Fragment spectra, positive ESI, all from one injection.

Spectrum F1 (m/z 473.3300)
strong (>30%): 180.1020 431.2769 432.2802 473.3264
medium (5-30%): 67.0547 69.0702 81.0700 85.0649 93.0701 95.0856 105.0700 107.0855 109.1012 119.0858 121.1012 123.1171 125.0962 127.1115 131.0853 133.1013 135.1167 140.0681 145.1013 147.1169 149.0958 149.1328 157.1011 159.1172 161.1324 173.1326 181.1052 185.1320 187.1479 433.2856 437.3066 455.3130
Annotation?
Low-mass fragments fit 173.1326 C13H17+, 161.1324 C12H17+, 159.1172 C12H15+, 157.1011 C12H13+, 149.1328 C11H17+, 147.1169 C11H15+, 145.1013 C11H13+, 135.1167 C10H15+, 133.1013 C10H13+, 131.0853 C10H11+, 123.1171 C9H15+, 121.1012 C9H13+, 119.0858 C9H11+, 109.1012 C8H13+, 107.0855 C8H11+, 105.0700 C8H9+, 95.0856 C7H11+, 93.0701 C7H9+, 81.0700 C6H9+, 69.0702 C5H9+, 67.0547 C5H7+. No confident formula. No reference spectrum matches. RT = 3.9 min

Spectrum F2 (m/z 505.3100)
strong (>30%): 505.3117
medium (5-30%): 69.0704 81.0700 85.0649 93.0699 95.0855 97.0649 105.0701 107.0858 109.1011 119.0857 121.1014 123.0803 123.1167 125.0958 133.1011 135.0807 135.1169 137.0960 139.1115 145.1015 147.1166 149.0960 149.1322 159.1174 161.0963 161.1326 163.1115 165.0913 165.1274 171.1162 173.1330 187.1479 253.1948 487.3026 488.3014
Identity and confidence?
Low-mass fragments fit 173.1330 C13H17+, 171.1162 C13H15+, 161.1326 C12H17+, 159.1174 C12H15+, 149.1322 C11H17+, 147.1166 C11H15+, 145.1015 C11H13+, 135.1169 C10H15+, 133.1011 C10H13+, 123.1167 C9H15+, 121.1014 C9H13+, 119.0857 C9H11+, 109.1011 C8H13+, 107.0858 C8H11+, 105.0701 C8H9+, 95.0855 C7H11+, 93.0699 C7H9+, 81.0700 C6H9+, 69.0704 C5H9+. Formula candidates: C36H41O2+ (score 0.48, explains 100%); C28H45N2O4S+ (score 0.40, explains 95%); C24H45N2O9+ (score 0.12, explains 100%). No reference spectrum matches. RT = 3.9 min

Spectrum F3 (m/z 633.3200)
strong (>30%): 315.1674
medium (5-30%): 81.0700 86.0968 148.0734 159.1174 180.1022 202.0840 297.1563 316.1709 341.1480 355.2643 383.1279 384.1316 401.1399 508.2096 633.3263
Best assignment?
Low-mass fragments fit 159.1174 C12H15+, 86.0968 C5H12N+, 81.0700 C6H9+. No confident formula. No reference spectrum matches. RT = 3.9 min

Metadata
Source: Rattus norvegicus
Instrument: Q Exactive
Material: feces
Study: ONR RatStudy
MassIVE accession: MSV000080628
